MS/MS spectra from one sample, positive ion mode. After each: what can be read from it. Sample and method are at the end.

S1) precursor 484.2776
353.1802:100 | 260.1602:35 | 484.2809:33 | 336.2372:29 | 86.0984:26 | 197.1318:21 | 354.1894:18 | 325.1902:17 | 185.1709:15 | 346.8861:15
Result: Best ion formula, uncertain: C27H38N3O5+. A better scan would help confirm this. Much of the strong signal is not assigned to this ion. Retention time: 3.1 min.

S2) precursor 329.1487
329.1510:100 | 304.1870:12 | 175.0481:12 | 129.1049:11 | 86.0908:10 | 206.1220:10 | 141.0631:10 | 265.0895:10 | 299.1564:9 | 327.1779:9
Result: Best ion formula, uncertain: C18H21N2O4+. A better scan would help confirm this. Retention time: 2.9 min.

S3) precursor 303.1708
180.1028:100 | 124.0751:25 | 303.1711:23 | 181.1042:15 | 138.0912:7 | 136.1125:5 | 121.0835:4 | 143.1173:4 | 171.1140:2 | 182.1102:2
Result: Best ion formula, uncertain: C17H23N2O3+. Estimated probability 0.53. Retention time: 2.6 min.
Peak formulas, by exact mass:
  m/z 303.1711 precursor
  m/z 180.1028 C10H14NO2+
  m/z 138.0912 C8H12NO+
  m/z 136.1125 C9H14N+
  m/z 124.0751 C7H10NO+

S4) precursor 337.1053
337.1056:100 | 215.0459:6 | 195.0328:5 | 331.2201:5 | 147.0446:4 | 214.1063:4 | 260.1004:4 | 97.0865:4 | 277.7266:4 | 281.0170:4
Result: Composition C18H18NaO5+; not identified further. Another ion of the same compound would help confirm this. Retention time: 2.7 min.

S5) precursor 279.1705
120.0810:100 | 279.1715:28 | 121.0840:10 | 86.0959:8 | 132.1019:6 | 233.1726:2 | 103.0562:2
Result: Ion C15H23N2O3+, likely [M+H]+ of C15H22N2O3; structure open. Class: Carboxylic acids and derivatives. A better scan would help confirm this. Estimated probability 0.79. Retention time: 2.5 min.
Peak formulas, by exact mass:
  m/z 279.1715 precursor
  m/z 132.1019 C6H14NO2+
  m/z 120.0810 C8H10N+
  m/z 86.0959 C5H12N+

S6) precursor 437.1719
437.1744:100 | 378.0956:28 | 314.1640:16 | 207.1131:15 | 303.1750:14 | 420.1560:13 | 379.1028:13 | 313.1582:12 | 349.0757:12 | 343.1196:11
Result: Best ion formula, uncertain: C24H25N2O6+. A better scan would help confirm this. Retention time: 3.2 min.

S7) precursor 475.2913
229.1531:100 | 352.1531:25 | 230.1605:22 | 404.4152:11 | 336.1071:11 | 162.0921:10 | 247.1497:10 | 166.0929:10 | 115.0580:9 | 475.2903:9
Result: Best ion formula, uncertain: C25H39N4O5+. A better scan would help confirm this. Estimated probability 0.77. Retention time: 3.1 min.
Peak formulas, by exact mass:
  m/z 475.2903 precursor
  m/z 247.1497 C19H19+
  m/z 229.1531 C11H21N2O3+
  m/z 162.0921 C10H12NO+

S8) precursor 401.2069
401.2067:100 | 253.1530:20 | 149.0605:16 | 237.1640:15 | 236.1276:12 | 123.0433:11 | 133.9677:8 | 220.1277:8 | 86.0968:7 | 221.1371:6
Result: Ion C22H29N2O5+, likely [M+H]+ of C22H28N2O5; structure open. A better scan would help confirm this. Estimated probability 0.91. Retention time: 2.9 min.
Candidates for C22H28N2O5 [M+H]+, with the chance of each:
  O=C(CCc1ccc(O)cc1)NCCCCNC(=O)CCc1ccc(O)c(O)c1 (in silico): 0.20
  other: 0.80
Peak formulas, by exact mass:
  m/z 401.2067 precursor
  m/z 253.1530 C13H21N2O3+
  m/z 237.1640 C18H21+
  m/z 236.1276 C13H18NO3+
  m/z 149.0605 C9H9O2+
  m/z 123.0433 C7H7O2+
  m/z 86.0968 C5H12N+

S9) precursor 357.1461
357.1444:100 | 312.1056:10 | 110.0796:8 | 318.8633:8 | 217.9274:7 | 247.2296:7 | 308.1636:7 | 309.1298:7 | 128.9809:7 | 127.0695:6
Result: Best ion formula, uncertain: C19H21N2O5+. A better scan would help confirm this. Retention time: 2.7 min.

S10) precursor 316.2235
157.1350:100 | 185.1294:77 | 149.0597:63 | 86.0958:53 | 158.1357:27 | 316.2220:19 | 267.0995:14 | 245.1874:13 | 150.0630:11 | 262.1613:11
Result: Composition C15H30N3O4+; not identified further. A better scan would help confirm this. Retention time: 2.6 min.

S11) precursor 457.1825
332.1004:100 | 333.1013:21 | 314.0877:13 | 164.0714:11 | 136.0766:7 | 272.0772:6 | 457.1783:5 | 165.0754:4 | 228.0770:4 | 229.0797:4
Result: Small ions: 136.0766 C8H10NO+. Retention time: 2.9 min.

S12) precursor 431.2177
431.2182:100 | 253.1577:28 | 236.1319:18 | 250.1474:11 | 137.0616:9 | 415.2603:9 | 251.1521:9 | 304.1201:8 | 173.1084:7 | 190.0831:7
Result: Best ion formula, uncertain: C23H31N2O6+. A better scan would help confirm this. Retention time: 2.8 min.

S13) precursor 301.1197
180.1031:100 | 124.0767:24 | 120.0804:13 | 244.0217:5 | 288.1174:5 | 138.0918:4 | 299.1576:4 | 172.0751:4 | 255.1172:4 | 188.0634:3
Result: Best ion formula, uncertain: C16H17N2O4+. A better scan would help confirm this. Estimated probability 0.71. Retention time: 3.2 min.
Peak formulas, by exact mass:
  m/z 180.1031 C10H14NO2+
  m/z 172.0751 C11H10NO+
  m/z 138.0918 C8H12NO+
  m/z 124.0767 C7H10NO+
  m/z 120.0804 C8H10N+

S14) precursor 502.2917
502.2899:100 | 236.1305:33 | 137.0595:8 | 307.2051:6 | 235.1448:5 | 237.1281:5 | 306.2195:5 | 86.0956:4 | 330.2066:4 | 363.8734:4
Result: Best ion formula, uncertain: C27H40N3O6+. Estimated probability 0.58. Retention time: 2.7 min.
Peak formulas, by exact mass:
  m/z 502.2899 precursor
  m/z 330.2066 C20H28NO3+
  m/z 307.2051 C22H27O+
  m/z 237.1281 C17H17O+
  m/z 235.1448 C13H19N2O2+
  m/z 137.0595 C8H9O2+
  m/z 86.0956 C5H12N+

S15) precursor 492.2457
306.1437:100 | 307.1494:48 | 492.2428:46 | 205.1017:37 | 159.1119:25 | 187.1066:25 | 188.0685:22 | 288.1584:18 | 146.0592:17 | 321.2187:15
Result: Best ion formula, uncertain: C23H34N5O7+. Estimated probability 0.63. Retention time: 2.6 min.
Candidates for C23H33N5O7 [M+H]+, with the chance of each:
  CC(C)C(NC(=O)C(N)CO)C(=O)NC(CCO)C(=O)NC(Cc1c[nH]c2ccccc12)C(=O)O (in silico): 0.09
  CC(C)C(NC(=O)C(N)CO)C(=O)NC(C(=O)NC(Cc1c[nH]c2ccccc12)C(=O)O)C(C)O (in silico): 0.03
  other: 0.88
Peak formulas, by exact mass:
  m/z 492.2428 precursor
  m/z 321.2187 C18H29N2O3+
  m/z 306.1437 C15H20N3O4+
  m/z 288.1584 C17H22NO3+
  m/z 205.1017 C16H13+
  m/z 146.0592 C9H8NO+

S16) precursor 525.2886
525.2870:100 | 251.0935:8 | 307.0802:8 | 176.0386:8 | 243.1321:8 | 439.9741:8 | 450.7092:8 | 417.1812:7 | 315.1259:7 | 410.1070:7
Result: Composition C22H46NaO12+; not identified further. Another ion of the same compound would help confirm this. Retention time: 2.7 min.

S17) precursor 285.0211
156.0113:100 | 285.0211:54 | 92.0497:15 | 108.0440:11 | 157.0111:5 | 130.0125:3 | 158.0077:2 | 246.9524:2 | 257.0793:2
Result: [M+H]+ of C10H9ClN4O2S, probably Sulfachloropyridazine, Nc1ccc(S(=O)(=O)Nc2ccc(Cl)nn2)cc1. Estimated probability 0.89. Retention time: 2.5 min.
Candidates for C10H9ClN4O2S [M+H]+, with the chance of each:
  Sulfachloropyridazine, Nc1ccc(S(=O)(=O)Nc2ccc(Cl)nn2)cc1: 0.89
  Sulfaclozine, Nc1ccc(S(=O)(=O)Nc2cncc(Cl)n2)cc1: 0.04
  other: 0.07
Peak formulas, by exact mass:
  m/z 285.0211 precursor
  m/z 156.0113 C6H6NO2S+ (piece *S(=O)(=O)c1ccc(N)cc1)
  m/z 108.0440 C6H6NO+
  m/z 92.0497 C6H6N+ (piece *c1ccc(N)cc1)

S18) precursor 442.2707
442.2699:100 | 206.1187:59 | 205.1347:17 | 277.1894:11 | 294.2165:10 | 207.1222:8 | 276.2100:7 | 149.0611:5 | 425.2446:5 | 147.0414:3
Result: Ion C25H36N3O4+, likely [M+H]+ of C25H35N3O4; structure open. Estimated probability 0.85. Retention time: 2.6 min.
Candidates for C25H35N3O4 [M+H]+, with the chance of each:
  NCCCCN(CCCNC(=O)CCc1ccc(O)cc1)C(=O)CCc1ccc(O)cc1 (in silico): 0.11
  O=C(CCc1ccc(O)cc1)NCCCCNCCCNC(=O)CCc1ccc(O)cc1 (in silico): 0.05
  other: 0.84
Peak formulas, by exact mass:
  m/z 442.2699 precursor
  m/z 425.2446 C25H33N2O4+
  m/z 294.2165 C16H28N3O2+
  m/z 277.1894 C16H25N2O2+
  m/z 206.1187 C12H16NO2+
  m/z 205.1347 C12H17N2O+
  m/z 149.0611 C9H9O2+
  m/z 147.0414 C4H7N2O4+

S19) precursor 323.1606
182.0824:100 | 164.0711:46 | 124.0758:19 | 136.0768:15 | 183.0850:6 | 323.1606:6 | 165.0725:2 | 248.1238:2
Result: Best ion formula, uncertain: C16H23N2O5+. Estimated probability 0.51. Retention time: 2.6 min.
Peak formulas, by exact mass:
  m/z 323.1606 precursor
  m/z 182.0824 C9H12NO3+
  m/z 164.0711 C9H10NO2+
  m/z 136.0768 C8H10NO+
  m/z 124.0758 C7H10NO+

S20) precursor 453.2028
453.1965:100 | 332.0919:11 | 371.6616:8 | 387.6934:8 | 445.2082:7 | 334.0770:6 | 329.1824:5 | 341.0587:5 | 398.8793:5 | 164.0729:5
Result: Best ion formula, uncertain: C23H30N2NaO6+. Another ion of the same compound would help confirm this. Retention time: 2.8 min.

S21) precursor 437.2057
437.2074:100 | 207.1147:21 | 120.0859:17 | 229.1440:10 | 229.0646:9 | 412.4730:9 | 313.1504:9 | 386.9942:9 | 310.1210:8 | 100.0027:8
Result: Best ion formula, uncertain: C23H30N2NaO5+. A better scan would help confirm this. Retention time: 3.1 min.

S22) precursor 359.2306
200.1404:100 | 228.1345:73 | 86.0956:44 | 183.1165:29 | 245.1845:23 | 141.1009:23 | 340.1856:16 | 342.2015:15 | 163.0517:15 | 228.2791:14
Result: Small ions: 86.0956 C5H12N+. Ranked ion formulas (unconfirmed): C16H31N4O5+, score 0.17. Retention time: 2.6 min.

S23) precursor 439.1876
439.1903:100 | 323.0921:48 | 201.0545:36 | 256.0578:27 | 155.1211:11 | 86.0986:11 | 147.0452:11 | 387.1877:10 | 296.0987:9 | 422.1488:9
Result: Best ion formula, uncertain: C24H27N2O6+. A better scan would help confirm this. Retention time: 2.7 min.

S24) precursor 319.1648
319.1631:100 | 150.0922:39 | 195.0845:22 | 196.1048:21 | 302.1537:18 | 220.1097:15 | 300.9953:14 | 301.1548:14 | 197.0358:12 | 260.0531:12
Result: Best ion formula, uncertain: C17H23N2O4+. A better scan would help confirm this. Retention time: 2.8 min.

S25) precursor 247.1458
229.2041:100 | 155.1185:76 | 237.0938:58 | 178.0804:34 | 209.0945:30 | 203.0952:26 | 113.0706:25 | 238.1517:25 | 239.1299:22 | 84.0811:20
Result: Best ion formula, uncertain: C14H19N2O2+. A better scan would help confirm this. Much of the strong signal is not assigned to this ion. Retention time: 2.5 min.

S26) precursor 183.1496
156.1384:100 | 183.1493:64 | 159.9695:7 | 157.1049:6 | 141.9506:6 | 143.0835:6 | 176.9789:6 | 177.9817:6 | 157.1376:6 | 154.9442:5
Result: Ion C10H19N2O+, likely [M+H]+ of C10H18N2O; structure open. A better scan would help confirm this. Estimated probability 0.86. Retention time: 3.0 min.
Peak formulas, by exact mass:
  m/z 183.1493 precursor
  m/z 156.1384 C9H18NO+

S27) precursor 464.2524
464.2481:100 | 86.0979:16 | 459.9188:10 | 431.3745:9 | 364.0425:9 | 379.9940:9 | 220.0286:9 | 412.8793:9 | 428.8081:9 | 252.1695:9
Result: Best ion formula, uncertain: C25H35N3NaO4+. Another ion of the same compound would help confirm this. Retention time: 2.6 min.

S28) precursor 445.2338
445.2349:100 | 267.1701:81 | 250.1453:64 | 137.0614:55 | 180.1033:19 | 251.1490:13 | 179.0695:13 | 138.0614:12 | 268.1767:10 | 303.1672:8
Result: [M+H]+ of C24H32N2O6; best candidate, uncertain: JBIR-94, COc1cc(CCC(=O)NCCCCNC(=O)CCc2ccc(O)c(OC)c2)ccc1O. Estimated probability 0.50. Retention time: 3.1 min.
Candidates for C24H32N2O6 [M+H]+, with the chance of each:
  JBIR-94, COc1cc(CCC(=O)NCCCCNC(=O)CCc2ccc(O)c(OC)c2)ccc1O: 0.50
  other: 0.50
Peak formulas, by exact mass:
  m/z 445.2349 precursor
  m/z 268.1767 C11H26NO6+
  m/z 267.1701 C14H23N2O3+
  m/z 250.1453 C14H20NO3+
  m/z 180.1033 C10H14NO2+
  m/z 179.0695 C10H11O3+

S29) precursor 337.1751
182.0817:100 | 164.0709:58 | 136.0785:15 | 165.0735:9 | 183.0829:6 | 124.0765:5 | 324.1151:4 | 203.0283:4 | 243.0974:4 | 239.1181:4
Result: Ion C17H25N2O5+, likely [M+H]+ of C17H24N2O5; structure open. A better scan would help confirm this. Estimated probability 0.72. Retention time: 2.9 min.
Peak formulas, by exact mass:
  m/z 182.0817 C9H12NO3+
  m/z 164.0709 C9H10NO2+
  m/z 124.0765 C7H10NO+

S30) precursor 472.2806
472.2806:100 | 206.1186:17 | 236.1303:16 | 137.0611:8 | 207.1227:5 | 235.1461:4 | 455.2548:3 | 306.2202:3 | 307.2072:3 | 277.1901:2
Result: Best ion formula, uncertain: C26H38N3O5+. Estimated probability 0.64. Retention time: 2.6 min.
Candidates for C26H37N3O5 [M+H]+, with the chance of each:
  COc1cc(CCC(=O)NCCCN(CCCCN)C(=O)CCc2ccc(O)cc2)ccc1O (in silico): 0.07
  COc1cc(CCC(=O)NCCCCNCCCNC(=O)CCc2ccc(O)cc2)ccc1O (in silico): 0.03
  other: 0.90
Peak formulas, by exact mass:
  m/z 472.2806 precursor
  m/z 455.2548 C26H35N2O5+
  m/z 307.2072 C22H27O+
  m/z 277.1901 C16H25N2O2+
  m/z 235.1461 C13H19N2O2+
  m/z 206.1186 C12H16NO2+

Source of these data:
Source: Homo sapiens
MS platform: impact
Preparation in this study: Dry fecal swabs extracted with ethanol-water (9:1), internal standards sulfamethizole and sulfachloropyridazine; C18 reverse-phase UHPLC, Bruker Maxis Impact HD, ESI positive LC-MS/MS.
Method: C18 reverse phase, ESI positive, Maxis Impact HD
Extract: ethanol-water (9:1)
Material: feces
Time: day 18
Clinical group: healthy
Title: Malawi Legume Study
